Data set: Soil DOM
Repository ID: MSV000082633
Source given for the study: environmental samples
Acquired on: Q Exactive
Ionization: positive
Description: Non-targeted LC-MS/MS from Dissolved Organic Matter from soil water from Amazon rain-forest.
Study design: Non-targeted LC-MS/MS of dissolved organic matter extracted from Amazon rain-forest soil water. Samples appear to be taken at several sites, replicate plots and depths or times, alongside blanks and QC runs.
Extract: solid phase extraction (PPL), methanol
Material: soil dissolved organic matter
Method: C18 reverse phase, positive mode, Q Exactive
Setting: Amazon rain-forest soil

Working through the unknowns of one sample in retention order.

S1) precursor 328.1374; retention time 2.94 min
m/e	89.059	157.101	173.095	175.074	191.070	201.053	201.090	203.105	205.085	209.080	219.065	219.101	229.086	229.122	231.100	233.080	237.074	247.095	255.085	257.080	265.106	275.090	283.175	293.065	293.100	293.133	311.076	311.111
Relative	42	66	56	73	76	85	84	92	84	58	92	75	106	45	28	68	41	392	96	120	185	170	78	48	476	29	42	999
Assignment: Likely formula C15H18O7 ([M+NH4]+, ion C15H22NO7+). This scan alone may not settle the call. Confidence 0.73.
Assigned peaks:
- 311.111: C15H19O7+ (NH3 lost)
- 293.100: C15H17O6+ (H2O + NH3 lost)
- 275.090: C15H15O5+ (2 H2O + NH3 lost)
- 265.106: C14H17O5+ (CH5NO2 lost)
- 257.080: C15H13O4+ (H9NO3 lost)
- 255.085: C12H15O6+ (C3H7NO lost)
- 247.095: C14H15O4+ (CH7NO3 lost)
- 237.074: C12H13O5+ (C3H9NO2 lost)
- 233.080: C13H13O4+ (C2H9NO3 lost)
- 219.101: C13H15O3+ (C2H7NO4 lost)
- 219.065: C12H11O4+ (C3H11NO3 lost)
- 209.080: C11H13O4+ (C4H9NO3 lost)
- 205.085: C12H13O3+ (C3H9NO4 lost)
- 203.105: C13H15O2+ (C2H7NO5 lost)
- 201.090: C13H13O2+ (C2H9NO5 lost)
- 201.053: C12H9O3+ (C3H13NO4 lost)
- 191.070: C11H11O3+ (C4H11NO4 lost)
- 175.074: C11H11O2+ (C4H11NO5 lost)
- 173.095: C12H13O+ (C3H9NO6 lost)
- 157.101: C12H13+ (C3H9NO7 lost)
- 89.059: C4H9O2+

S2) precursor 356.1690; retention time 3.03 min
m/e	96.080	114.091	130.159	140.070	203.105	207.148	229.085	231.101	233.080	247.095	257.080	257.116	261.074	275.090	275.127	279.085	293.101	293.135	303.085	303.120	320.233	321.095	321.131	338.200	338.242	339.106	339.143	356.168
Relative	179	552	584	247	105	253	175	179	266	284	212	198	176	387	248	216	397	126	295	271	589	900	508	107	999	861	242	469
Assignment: Composition C17H26NO7+; not identified further. Confidence 0.99.
Assigned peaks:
- 356.168: C17H26NO7+ precursor
- 339.143: C17H23O7+ (NH3 lost)
- 321.131: C17H21O6+ (H2O + NH3 lost)
- 303.120: C17H19O5+ (2 H2O + NH3 lost)
- 293.101: C15H17O6+ (C2H9NO lost)
- 279.085: C14H15O6+ (C3H11NO lost)
- 275.127: C16H19O4+ (CH7NO3 lost)
- 275.090: C15H15O5+ (C2H11NO2 lost)
- 261.074: C14H13O5+ (C3H13NO2 lost)
- 257.116: C16H17O3+ (CH9NO4 lost)
- 257.080: C15H13O4+ (C2H13NO3 lost)
- 247.095: C14H15O4+ (C3H11NO3 lost)
- 231.101: C14H15O3+ (C3H11NO4 lost)
- 229.085: C14H13O3+ (C3H13NO4 lost)
- 203.105: C13H15O2+ (C4H11NO5 lost)

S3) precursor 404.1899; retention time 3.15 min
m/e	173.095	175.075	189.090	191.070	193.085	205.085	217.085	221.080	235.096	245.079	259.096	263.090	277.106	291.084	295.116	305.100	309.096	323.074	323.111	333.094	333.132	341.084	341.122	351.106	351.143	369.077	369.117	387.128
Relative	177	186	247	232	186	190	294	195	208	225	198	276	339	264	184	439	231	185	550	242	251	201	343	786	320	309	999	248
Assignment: Ion formula probably C18H30NO9+. This ion alone may not settle the call. Confidence 0.88.
Assigned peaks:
- 351.143: C18H23O7+ (2 H2O + NH3 lost)
- 341.122: C16H21O8+ (C2H9NO lost)
- 333.132: C18H21O6+ (H9NO3 lost)
- 323.111: C16H19O7+ (C2H11NO2 lost)
- 309.096: C15H17O7+ (C3H13NO2 lost)
- 305.100: C16H17O6+ (C2H13NO3 lost)
- 295.116: C15H19O6+ (C3H11NO3 lost)
- 291.084: C15H15O6+ (C3H15NO3 lost)
- 277.106: C15H17O5+ (C3H13NO4 lost)
- 259.096: C15H15O4+ (C3H15NO5 lost)
- 221.080: C12H13O4+ (C6H17NO5 lost)
- 217.085: C13H13O3+ (C5H17NO6 lost)
- 205.085: C12H13O3+ (C6H17NO6 lost)
- 193.085: C11H13O3+
- 191.070: C11H11O3+
- 189.090: C12H13O2+
- 175.075: C11H11O2+
- 173.095: C12H13O+

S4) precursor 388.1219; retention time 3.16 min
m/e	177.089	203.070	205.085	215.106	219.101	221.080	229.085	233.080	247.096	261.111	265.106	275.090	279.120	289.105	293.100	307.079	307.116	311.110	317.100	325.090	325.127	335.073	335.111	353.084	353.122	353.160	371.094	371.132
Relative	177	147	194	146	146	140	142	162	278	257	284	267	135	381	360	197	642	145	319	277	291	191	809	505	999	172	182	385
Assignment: Likely formula C16H18O10 ([M+NH4]+, ion C16H22NO10+). Confidence 0.89.
Assigned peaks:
- 353.084: C16H17O9+ (H2O + NH3 lost)
- 335.073: C16H15O8+ (2 H2O + NH3 lost)
- 325.090: C15H17O8+ (CH5NO2 lost)
- 311.110: C15H19O7+ (CH3NO3 lost)
- 307.079: C15H15O7+ (CH7NO3 lost)
- 293.100: C15H17O6+ (CH5NO4 lost)
- 279.120: C15H19O5+ (CH3NO5 lost)
- 275.090: C15H15O5+ (CH7NO5 lost)
- 265.106: C14H17O5+ (C2H5NO5 lost)
- 261.111: C15H17O4+ (CH5NO6 lost)
- 247.096: C14H15O4+ (C2H7NO6 lost)
- 233.080: C13H13O4+ (C3H9NO6 lost)
- 229.085: C14H13O3+ (C2H9NO7 lost)
- 221.080: C12H13O4+ (C4H9NO6 lost)
- 219.101: C13H15O3+ (C3H7NO7 lost)
- 215.106: C14H15O2+ (C2H7NO8 lost)
- 205.085: C12H13O3+ (C4H9NO7 lost)
- 203.070: C12H11O3+ (C4H11NO7 lost)
- 177.089: C11H13O2+

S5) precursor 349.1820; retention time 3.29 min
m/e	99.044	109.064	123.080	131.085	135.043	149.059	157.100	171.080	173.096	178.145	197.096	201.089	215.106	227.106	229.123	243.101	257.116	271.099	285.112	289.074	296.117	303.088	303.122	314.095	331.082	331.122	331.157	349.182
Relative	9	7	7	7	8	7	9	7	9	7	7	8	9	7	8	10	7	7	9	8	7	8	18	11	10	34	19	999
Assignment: Composition C14H30NaO8+; not identified further. This ion alone may not settle the call.

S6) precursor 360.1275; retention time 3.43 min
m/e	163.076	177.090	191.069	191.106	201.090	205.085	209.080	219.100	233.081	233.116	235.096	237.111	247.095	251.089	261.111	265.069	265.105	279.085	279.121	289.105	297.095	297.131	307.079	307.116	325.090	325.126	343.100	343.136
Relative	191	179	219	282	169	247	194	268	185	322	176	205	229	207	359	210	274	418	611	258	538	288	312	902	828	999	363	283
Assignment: Likely formula C15H18O9 ([M+NH4]+, ion C15H22NO9+). Confidence 0.94.
Assigned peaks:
- 343.100: C15H19O9+ (NH3 lost)
- 325.090: C15H17O8+ (H2O + NH3 lost)
- 307.079: C15H15O7+ (2 H2O + NH3 lost)
- 297.095: C14H17O7+ (CH5NO2 lost)
- 279.085: C14H15O6+ (CH7NO3 lost)
- 265.105: C14H17O5+ (CH5NO4 lost)
- 265.069: C13H13O6+ (C2H9NO3 lost)
- 251.089: C13H15O5+ (C2H7NO4 lost)
- 247.095: C14H15O4+ (CH7NO5 lost)
- 237.111: C13H17O4+ (C2H5NO5 lost)
- 235.096: C13H15O4+ (C2H7NO5 lost)
- 233.116: C14H17O3+ (CH5NO6 lost)
- 233.081: C13H13O4+ (C2H9NO5 lost)
- 219.100: C13H15O3+ (C2H7NO6 lost)
- 209.080: C11H13O4+ (C4H9NO5 lost)
- 205.085: C12H13O3+ (C3H9NO6 lost)
- 201.090: C13H13O2+ (C2H9NO7 lost)
- 191.106: C12H15O2+ (C3H7NO7 lost)
- 191.069: C11H11O3+ (C4H11NO6 lost)
- 177.090: C11H13O2+ (C4H9NO7 lost)
- 163.076: C10H11O2+ (C5H11NO7 lost)

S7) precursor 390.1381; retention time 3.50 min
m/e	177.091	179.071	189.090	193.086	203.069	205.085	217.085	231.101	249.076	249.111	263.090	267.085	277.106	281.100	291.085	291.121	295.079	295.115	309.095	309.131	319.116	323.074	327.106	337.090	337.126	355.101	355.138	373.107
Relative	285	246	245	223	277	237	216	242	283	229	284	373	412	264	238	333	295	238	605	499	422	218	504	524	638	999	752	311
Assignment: Likely metal adduct ion. Confidence 0.62.

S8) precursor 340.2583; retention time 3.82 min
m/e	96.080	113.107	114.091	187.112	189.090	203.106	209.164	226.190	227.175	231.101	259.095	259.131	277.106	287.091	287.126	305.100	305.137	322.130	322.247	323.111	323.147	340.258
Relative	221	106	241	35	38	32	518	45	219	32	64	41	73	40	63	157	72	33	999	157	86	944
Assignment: Tentatively O=C1CCCCCNC(=O)CCCCCNC(=O)CCCCCN1 (C18H33N3O3, [M+H]+). Confidence 0.68.
Chance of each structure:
- O=C1CCCCCNC(=O)CCCCCNC(=O)CCCCCN1 as [M+H]+ (68%)
- 6-[6-(6-aminohexanoylamino)hexanoylamino]hexanoic acid, NCCCCCC(=O)NCCCCCC(=O)NCCCCCC(=O)O as [M+H-H2O]+ (3%)
- not listed (29%)
Assigned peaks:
- 340.258: C18H34N3O3+ precursor
- 322.247: C18H32N3O2+ (H2O lost)
- 227.175: C12H23N2O2+ (C6H11NO lost)
- 226.190: C12H24N3O+ (C6H10O2 lost)
- 209.164: C12H21N2O+ (C6H13NO2 lost)
- 114.091: C6H12NO+
- 113.107: C6H13N2+
- 96.080: C6H10N+

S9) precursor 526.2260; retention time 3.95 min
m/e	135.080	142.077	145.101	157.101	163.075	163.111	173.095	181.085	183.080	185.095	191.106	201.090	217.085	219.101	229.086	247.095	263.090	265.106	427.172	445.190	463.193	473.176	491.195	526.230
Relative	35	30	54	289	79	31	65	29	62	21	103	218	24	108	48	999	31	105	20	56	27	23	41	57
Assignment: Ion formula probably C25H36NO11+. Confidence 0.62.
Assigned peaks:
- 526.230: C25H36NO11+ precursor
- 265.106: C14H17O5+
- 247.095: C14H15O4+
- 229.086: C14H13O3+
- 219.101: C13H15O3+
- 201.090: C13H13O2+
- 191.106: C12H15O2+
- 183.080: C13H11O+
- 173.095: C12H13O+
- 163.075: C10H11O2+
- 157.101: C12H13+
- 145.101: C11H13+

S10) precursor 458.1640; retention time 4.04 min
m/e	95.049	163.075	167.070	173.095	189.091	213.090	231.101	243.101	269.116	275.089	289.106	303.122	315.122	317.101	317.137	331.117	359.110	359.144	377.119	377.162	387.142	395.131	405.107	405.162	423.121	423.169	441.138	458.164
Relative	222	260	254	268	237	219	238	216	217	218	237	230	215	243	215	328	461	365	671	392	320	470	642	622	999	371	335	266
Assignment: Ion formula probably C20H28NO11+. This scan alone may not settle the call. Confidence 0.85.
Assigned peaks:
- 458.164: C20H28NO11+ precursor
- 441.138: C20H25O11+ (NH3 lost)
- 405.162: C17H27NO10+•
- 395.131: C19H23O9+ (CH5NO2 lost)
- 359.110: C19H19O7+ (CH9NO4 lost)
- 331.117: C18H19O6+ (C2H9NO5 lost)
- 317.137: C18H21O5+ (C2H7NO6 lost)
- 317.101: C17H17O6+ (C3H11NO5 lost)
- 315.122: C18H19O5+ (C2H9NO6 lost)
- 303.122: C17H19O5+ (C3H9NO6 lost)
- 289.106: C16H17O5+ (C4H11NO6 lost)
- 275.089: C15H15O5+ (C5H13NO6 lost)
- 269.116: C17H17O3+ (C3H11NO8 lost)
- 243.101: C15H15O3+
- 231.101: C14H15O3+
- 213.090: C14H13O2+
- 189.091: C12H13O2+
- 173.095: C12H13O+
- 167.070: C9H11O3+
- 163.075: C10H11O2+
- 95.049: C6H7O+

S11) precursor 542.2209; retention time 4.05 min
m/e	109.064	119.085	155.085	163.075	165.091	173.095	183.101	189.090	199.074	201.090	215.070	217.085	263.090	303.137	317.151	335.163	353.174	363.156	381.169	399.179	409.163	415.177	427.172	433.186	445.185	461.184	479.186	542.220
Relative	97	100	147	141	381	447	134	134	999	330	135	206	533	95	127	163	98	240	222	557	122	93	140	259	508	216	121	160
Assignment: Ion formula probably C25H36NO12+. Confidence 0.70.
Assigned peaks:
- 542.220: C25H36NO12+ precursor
- 445.185: C24H29O8+ (CH7NO4 lost)
- 433.186: C23H29O8+ (C2H7NO4 lost)
- 427.172: C24H27O7+ (CH9NO5 lost)
- 409.163: C24H25O6+ (CH11NO6 lost)
- 399.179: C23H27O6+ (C2H9NO6 lost)
- 381.169: C23H25O5+ (C2H11NO7 lost)
- 353.174: C22H25O4+ (C3H11NO8 lost)
- 335.163: C22H23O3+
- 263.090: C14H15O5+
- 217.085: C13H13O3+
- 215.070: C13H11O3+
- 201.090: C13H13O2+
- 199.074: C13H11O2+
- 189.090: C12H13O2+
- 183.101: C10H15O3+
- 173.095: C12H13O+
- 165.091: C10H13O2+
- 163.075: C10H11O2+
- 155.085: C12H11+
- 119.085: C9H11+
- 109.064: C7H9O+

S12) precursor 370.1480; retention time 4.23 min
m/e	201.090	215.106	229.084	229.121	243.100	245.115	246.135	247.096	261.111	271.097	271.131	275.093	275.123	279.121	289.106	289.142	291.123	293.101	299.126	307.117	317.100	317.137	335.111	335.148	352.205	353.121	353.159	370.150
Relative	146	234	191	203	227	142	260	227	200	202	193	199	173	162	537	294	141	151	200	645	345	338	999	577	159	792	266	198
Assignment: Likely formula C17H20O8 ([M+NH4]+, ion C17H24NO8+). Confidence 0.86.
Assigned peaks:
- 370.150: C17H24NO8+ precursor
- 353.121: C17H21O8+ (NH3 lost)
- 335.111: C17H19O7+ (H2O + NH3 lost)
- 317.100: C17H17O6+ (2 H2O + NH3 lost)
- 307.117: C16H19O6+ (CH5NO2 lost)
- 293.101: C15H17O6+ (C2H7NO2 lost)
- 289.106: C16H17O5+ (CH7NO3 lost)
- 279.121: C15H19O5+ (C2H5NO3 lost)
- 261.111: C15H17O4+ (C2H7NO4 lost)
- 247.096: C14H15O4+ (C3H9NO4 lost)
- 245.115: C15H17O3+ (C2H7NO5 lost)
- 243.100: C15H15O3+ (C2H9NO5 lost)
- 229.121: C15H17O2+ (C2H7NO6 lost)
- 229.084: C14H13O3+ (C3H11NO5 lost)
- 215.106: C14H15O2+ (C3H9NO6 lost)
- 201.090: C13H13O2+ (C4H11NO6 lost)

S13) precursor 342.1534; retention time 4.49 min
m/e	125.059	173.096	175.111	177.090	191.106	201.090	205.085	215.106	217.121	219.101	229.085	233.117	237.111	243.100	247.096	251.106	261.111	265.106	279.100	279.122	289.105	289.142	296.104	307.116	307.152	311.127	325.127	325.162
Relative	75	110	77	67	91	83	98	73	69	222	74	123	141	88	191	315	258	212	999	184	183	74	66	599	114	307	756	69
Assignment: Likely formula C16H20O7 ([M+NH4]+, ion C16H24NO7+). Confidence 0.91.
Assigned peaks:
- 325.127: C16H21O7+ (NH3 lost)
- 307.116: C16H19O6+ (H2O + NH3 lost)
- 289.105: C16H17O5+ (2 H2O + NH3 lost)
- 279.122: C15H19O5+ (CH5NO2 lost)
- 265.106: C14H17O5+ (C2H7NO2 lost)
- 261.111: C15H17O4+ (CH7NO3 lost)
- 247.096: C14H15O4+ (C2H9NO3 lost)
- 243.100: C15H15O3+ (CH9NO4 lost)
- 237.111: C13H17O4+ (C3H7NO3 lost)
- 233.117: C14H17O3+ (C2H7NO4 lost)
- 229.085: C14H13O3+ (C2H11NO4 lost)
- 219.101: C13H15O3+ (C3H9NO4 lost)
- 217.121: C14H17O2+ (C2H7NO5 lost)
- 215.106: C14H15O2+ (C2H9NO5 lost)
- 205.085: C12H13O3+ (C4H11NO4 lost)
- 201.090: C13H13O2+ (C3H11NO5 lost)
- 191.106: C12H15O2+ (C4H9NO5 lost)
- 177.090: C11H13O2+ (C5H11NO5 lost)
- 175.111: C12H15O+ (C4H9NO6 lost)
- 173.096: C12H13O+ (C4H11NO6 lost)
- 125.059: C7H9O2+

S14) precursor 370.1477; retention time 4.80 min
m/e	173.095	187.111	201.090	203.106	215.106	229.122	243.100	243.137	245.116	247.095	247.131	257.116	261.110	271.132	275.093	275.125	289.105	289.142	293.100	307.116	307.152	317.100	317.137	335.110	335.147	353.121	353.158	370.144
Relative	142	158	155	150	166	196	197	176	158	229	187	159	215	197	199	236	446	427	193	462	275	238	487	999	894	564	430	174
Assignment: Likely formula C17H20O8 ([M+NH4]+, ion C17H24NO8+). Confidence 0.86.
Assigned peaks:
- 370.144: C17H24NO8+ precursor
- 353.121: C17H21O8+ (NH3 lost)
- 335.110: C17H19O7+ (H2O + NH3 lost)
- 317.100: C17H17O6+ (2 H2O + NH3 lost)
- 307.116: C16H19O6+ (CH5NO2 lost)
- 293.100: C15H17O6+ (C2H7NO2 lost)
- 289.105: C16H17O5+ (CH7NO3 lost)
- 261.110: C15H17O4+ (C2H7NO4 lost)
- 257.116: C16H17O3+ (CH7NO5 lost)
- 247.131: C15H19O3+ (C2H5NO5 lost)
- 247.095: C14H15O4+ (C3H9NO4 lost)
- 245.116: C15H17O3+ (C2H7NO5 lost)
- 243.137: C16H19O2+ (CH5NO6 lost)
- 243.100: C15H15O3+ (C2H9NO5 lost)
- 229.122: C15H17O2+ (C2H7NO6 lost)
- 215.106: C14H15O2+ (C3H9NO6 lost)
- 203.106: C13H15O2+ (C4H9NO6 lost)
- 201.090: C13H13O2+ (C4H11NO6 lost)
- 187.111: C13H15O+ (C4H9NO7 lost)
- 173.095: C12H13O+ (C5H11NO7 lost)

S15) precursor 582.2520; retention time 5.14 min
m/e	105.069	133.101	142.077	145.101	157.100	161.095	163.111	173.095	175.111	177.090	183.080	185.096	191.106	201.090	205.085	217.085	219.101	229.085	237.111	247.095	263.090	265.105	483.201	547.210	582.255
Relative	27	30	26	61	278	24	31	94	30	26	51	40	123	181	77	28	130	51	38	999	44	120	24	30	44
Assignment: Likely formula C28H36O12 ([M+NH4]+, ion C28H40NO12+). Confidence 0.72.
Chance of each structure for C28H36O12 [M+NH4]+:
- COc1cc(C2OCC3C(c4cc(CO)c(OC5OC(CO)C(O)C(O)C5O)c(OC)c4)OCC23)cc(C)c1O (13%)
- COc1ccc(C(c2ccc(OC)c(OC)c2)C2COC(=O)C2COC2OC(CO)C(O)C(O)C2O)cc1OC (11%)
- not listed (76%)
Assigned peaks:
- 582.255: C28H40NO12+ precursor
- 265.105: C14H17O5+
- 263.090: C14H15O5+
- 247.095: C14H15O4+
- 229.085: C14H13O3+
- 219.101: C13H15O3+
- 205.085: C12H13O3+
- 201.090: C13H13O2+
- 191.106: C12H15O2+
- 183.080: C13H11O+
- 173.095: C12H13O+
- 157.100: C12H13+
- 145.101: C11H13+

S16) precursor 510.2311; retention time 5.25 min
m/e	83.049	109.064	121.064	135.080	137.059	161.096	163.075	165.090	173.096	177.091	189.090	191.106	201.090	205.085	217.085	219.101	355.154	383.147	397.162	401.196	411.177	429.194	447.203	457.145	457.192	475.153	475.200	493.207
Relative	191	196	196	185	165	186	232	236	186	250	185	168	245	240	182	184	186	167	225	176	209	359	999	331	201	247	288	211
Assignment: Ion formula probably C25H36NO10+. Confidence 0.57.
Assigned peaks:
- 457.192: C21H31NO10+•
- 411.177: C24H27O6+ (CH9NO4 lost)
- 401.196: C23H29O6+ (C2H7NO4 lost)
- 397.162: C23H25O6+ (C2H11NO4 lost)
- 383.147: C22H23O6+ (C3H13NO4 lost)
- 219.101: C13H15O3+
- 217.085: C13H13O3+
- 205.085: C12H13O3+
- 201.090: C13H13O2+
- 191.106: C12H15O2+
- 189.090: C12H13O2+
- 177.091: C11H13O2+
- 173.096: C12H13O+
- 165.090: C10H13O2+
- 163.075: C10H11O2+
- 161.096: C11H13O+
- 137.059: C8H9O2+
- 135.080: C9H11O+
- 121.064: C8H9O+
- 109.064: C7H9O+
- 83.049: C5H7O+

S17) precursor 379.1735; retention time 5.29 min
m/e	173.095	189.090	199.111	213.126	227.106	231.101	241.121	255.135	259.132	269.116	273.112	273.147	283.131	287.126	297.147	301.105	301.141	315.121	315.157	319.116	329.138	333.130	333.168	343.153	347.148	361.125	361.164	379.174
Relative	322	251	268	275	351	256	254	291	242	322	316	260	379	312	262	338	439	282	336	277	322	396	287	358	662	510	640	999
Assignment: Likely formula C20H26O7 ([M+H]+, ion C20H27O7+). Confidence 0.83.
Assigned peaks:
- 379.174: C20H27O7+ precursor
- 361.164: C20H25O6+ (H2O lost)
- 347.148: C19H23O6+ (CH4O lost)
- 343.153: C20H23O5+ (2 H2O lost)
- 333.168: C19H25O5+ (CH2O2 lost)
- 333.130: C18H21O6+ (C2H6O lost)
- 329.138: C19H21O5+ (CH6O2 lost)
- 319.116: C17H19O6+ (C3H8O lost)
- 315.157: C19H23O4+ (CH2O2 + H2O lost)
- 315.121: C18H19O5+ (C2H8O2 lost)
- 301.141: C18H21O4+ (C2H6O3 lost)
- 301.105: C17H17O5+ (C3H10O2 lost)
- 297.147: C19H21O3+ (CH6O4 lost)
- 287.126: C17H19O4+ (C3H8O3 lost)
- 283.131: C18H19O3+ (C2H8O4 lost)
- 273.147: C17H21O3+ (C3H6O4 lost)
- 273.112: C16H17O4+ (C4H10O3 lost)
- 269.116: C17H17O3+ (C3H10O4 lost)
- 259.132: C16H19O3+ (C4H8O4 lost)
- 241.121: C16H17O2+ (C4H10O5 lost)
- 231.101: C14H15O3+ (C6H12O4 lost)
- 227.106: C15H15O2+ (C5H12O5 lost)
- 213.126: C15H17O+ (C5H10O6 lost)
- 199.111: C14H15O+ (C6H12O6 lost)
- 189.090: C12H13O2+ (C8H14O5 lost)
- 173.095: C12H13O+

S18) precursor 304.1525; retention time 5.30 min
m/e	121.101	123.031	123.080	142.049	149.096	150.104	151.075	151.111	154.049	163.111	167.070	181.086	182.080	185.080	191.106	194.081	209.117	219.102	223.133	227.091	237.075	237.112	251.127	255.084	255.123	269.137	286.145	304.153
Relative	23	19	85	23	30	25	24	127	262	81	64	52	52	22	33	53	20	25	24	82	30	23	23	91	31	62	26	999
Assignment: Ion formula probably C17H22NO4+. Confidence 0.73.
Assigned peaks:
- 304.153: C17H22NO4+ precursor
- 255.123: C16H17NO2+•
- 251.127: C14H19O4+ (C3H3N lost)
- 223.133: C13H19O3+ (C4H3NO lost)
- 209.117: C12H17O3+ (C5H5NO lost)
- 194.081: C10H12NO3+ (C7H10O lost)
- 191.106: C12H15O2+ (C5H7NO2 lost)
- 185.080: C9H13O4+ (C8H9N lost)
- 182.080: C9H12NO3+ (C8H10O lost)
- 181.086: C10H13O3+ (C7H9NO lost)
- 167.070: C9H11O3+ (C8H11NO lost)
- 163.111: C11H15O+ (C6H7NO3 lost)
- 154.049: C7H8NO3+ (C10H14O lost)
- 151.111: C10H15O+ (C7H7NO3 lost)
- 151.075: C9H11O2+ (C8H11NO2 lost)
- 149.096: C10H13O+ (C7H9NO3 lost)
- 142.049: C6H8NO3+ (C11H14O lost)
- 123.080: C8H11O+ (C9H11NO3 lost)
- 121.101: C9H13+ (C8H9NO4 lost)

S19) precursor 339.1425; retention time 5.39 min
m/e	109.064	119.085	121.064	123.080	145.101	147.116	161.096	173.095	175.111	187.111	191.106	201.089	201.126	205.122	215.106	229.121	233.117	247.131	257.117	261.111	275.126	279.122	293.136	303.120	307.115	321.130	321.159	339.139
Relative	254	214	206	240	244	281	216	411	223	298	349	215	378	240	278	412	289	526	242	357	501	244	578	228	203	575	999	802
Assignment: Mass differences fit C2H4O2 to 279.122, CH2O2 + H2O to 275.126. By mass alone: 147.116 C11H15+, 145.101 C11H13+, 123.080 C8H11O+, 121.064 C8H9O+, 119.085 C9H11+, 109.064 C7H9O+.
